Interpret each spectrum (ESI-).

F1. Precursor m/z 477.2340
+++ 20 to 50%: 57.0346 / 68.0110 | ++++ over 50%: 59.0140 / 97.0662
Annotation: Tentative composition C22H37O11-. (p = 0.64) The spectrum may be mixed. Elutes at 10.4 min. Collision energy 30.
Assigned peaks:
57.0346 = C3H5O-
59.0140 = C2H3O2-
97.0662 = C6H9O-

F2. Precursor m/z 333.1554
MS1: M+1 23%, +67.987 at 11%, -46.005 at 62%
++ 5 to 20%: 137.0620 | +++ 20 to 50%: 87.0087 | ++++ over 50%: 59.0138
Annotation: Ion formula C15H25O8-; adduct and structure open. A better scan would help confirm this. (p = 0.96). Elutes at 10.4 min. Collision energy 30.
Assigned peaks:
59.0138 = C2H3O2-
87.0087 = C3H3O3-

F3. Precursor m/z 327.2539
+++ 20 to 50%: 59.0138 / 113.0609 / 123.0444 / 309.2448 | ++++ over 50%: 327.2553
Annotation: Ion formula C19H35O4-; adduct and structure open. (p = 0.99) The spectrum may be mixed. Elutes at 10.4 min. Collision energy 30.
Assigned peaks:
59.0138 = C2H3O2-
113.0609 = C6H9O2-
123.0444 = C7H7O2-
327.2553 = C19H35O4- precursor

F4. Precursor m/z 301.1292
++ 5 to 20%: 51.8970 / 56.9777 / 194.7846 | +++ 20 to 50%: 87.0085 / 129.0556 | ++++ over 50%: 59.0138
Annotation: Tentative composition C14H21O7-. (p = 0.68) The spectrum may be mixed. Elutes at 10.4 min. Collision energy 30.
Assigned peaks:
59.0138 = C2H3O2-
87.0085 = C3H3O3-
129.0556 = C6H9O3- (C8H12O4 lost)

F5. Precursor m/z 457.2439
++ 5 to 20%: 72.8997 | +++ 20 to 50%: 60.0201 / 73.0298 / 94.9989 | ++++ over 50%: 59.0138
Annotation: Tentative composition C23H37O9-. (p = 0.90) The spectrum may be mixed. Elutes at 10.4 min. Collision energy 30.
Assigned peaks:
59.0138 = C2H3O2-
73.0298 = C3H5O2-
94.9989 = CH3O5-

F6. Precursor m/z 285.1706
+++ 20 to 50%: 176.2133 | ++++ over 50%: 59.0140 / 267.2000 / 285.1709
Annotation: Tentative composition C15H25O5-. (p = 0.53) The spectrum may be mixed. Elutes at 10.4 min. Collision energy 30.
Assigned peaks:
59.0140 = C2H3O2-
285.1709 = C15H25O5- precursor

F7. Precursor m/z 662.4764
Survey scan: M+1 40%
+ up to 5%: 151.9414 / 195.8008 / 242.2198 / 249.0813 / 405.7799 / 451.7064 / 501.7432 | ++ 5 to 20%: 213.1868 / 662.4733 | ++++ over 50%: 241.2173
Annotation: Tentatively the lipid PE 30:0 (C35H70NO8P, [M-H]-). A better scan would help confirm this. (p = 0.67). Elutes at 10.4 min. Collision energy 30.
Assigned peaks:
213.1868 = C13H25O2-
241.2173 = C15H29O2-
662.4733 = C35H69NO8P- precursor

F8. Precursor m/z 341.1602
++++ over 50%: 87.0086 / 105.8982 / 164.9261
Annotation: Ion formula C17H25O7-; adduct and structure open. A better scan would help confirm this. The spectrum may be mixed. Elutes at 10.4 min. Collision energy 30.

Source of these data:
MS platform: Thermo Orbitrap ID-X Tribrid
Run type: pooled QC
Method: negative mode lipidomics, C18
Sample: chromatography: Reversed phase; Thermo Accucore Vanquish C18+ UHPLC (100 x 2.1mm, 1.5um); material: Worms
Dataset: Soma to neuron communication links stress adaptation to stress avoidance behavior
